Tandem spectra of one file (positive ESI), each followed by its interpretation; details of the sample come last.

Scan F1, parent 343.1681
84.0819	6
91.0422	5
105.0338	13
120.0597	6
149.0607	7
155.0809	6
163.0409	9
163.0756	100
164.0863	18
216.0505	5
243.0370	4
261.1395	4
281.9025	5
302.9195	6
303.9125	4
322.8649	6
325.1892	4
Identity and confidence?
Small ions: 84.0819 C5H10N+. Tentative formulas, best first: C16H27N2O4S+ 0.10. RT 1.1 min.

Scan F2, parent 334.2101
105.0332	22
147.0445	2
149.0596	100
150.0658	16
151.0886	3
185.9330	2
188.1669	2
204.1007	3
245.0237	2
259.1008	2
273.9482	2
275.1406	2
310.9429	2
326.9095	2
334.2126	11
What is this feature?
Likely formula C18H27N3O3 ([M+H]+, ion C18H28N3O3+). A better scan would help confirm this. RT 2.1 min.
Assigned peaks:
  m/z 105.0332 C7H5O+
  m/z 149.0596 C9H9O2+ (C9H19N3O lost)
  m/z 334.2126 C18H28N3O3+ (precursor)
Chance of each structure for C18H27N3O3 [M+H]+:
  10% CC(=O)NCCCNCCCCNC(=O)C=Cc1ccc(O)cc1 (in silico)
  90% other

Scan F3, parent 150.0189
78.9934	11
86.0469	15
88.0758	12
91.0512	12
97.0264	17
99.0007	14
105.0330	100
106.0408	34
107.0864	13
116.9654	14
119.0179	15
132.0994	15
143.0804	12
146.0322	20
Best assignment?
Unknown. RT 3.3 min.

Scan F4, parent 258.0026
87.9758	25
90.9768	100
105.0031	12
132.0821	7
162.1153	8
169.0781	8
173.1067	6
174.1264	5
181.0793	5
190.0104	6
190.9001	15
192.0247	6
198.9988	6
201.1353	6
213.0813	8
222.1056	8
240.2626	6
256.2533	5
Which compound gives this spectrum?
Likely inorganic or metal-containing ion. A better scan would help confirm this. RT 9.4 min.

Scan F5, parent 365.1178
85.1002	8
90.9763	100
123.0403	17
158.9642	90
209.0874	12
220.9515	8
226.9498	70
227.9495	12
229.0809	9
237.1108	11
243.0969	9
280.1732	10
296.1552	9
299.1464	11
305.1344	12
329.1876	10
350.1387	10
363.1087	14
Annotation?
Small ions: 85.1002 C6H13+. RT 10.3 min.

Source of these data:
Source: Homo sapiens
Instrument: impact
Preparation in this study: Dry fecal swabs extracted with ethanol-water (9:1), internal standards sulfamethizole and sulfachloropyridazine; C18 reverse-phase UHPLC, Bruker Maxis Impact HD, ESI positive LC-MS/MS.
Study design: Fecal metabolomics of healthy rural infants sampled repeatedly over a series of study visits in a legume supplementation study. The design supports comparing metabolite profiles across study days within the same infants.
Time: day 0
Clinical group: healthy
Method: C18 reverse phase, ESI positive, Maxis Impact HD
Material: feces
Extract: ethanol-water (9:1)
Project: Malawi Legume Study
MassIVE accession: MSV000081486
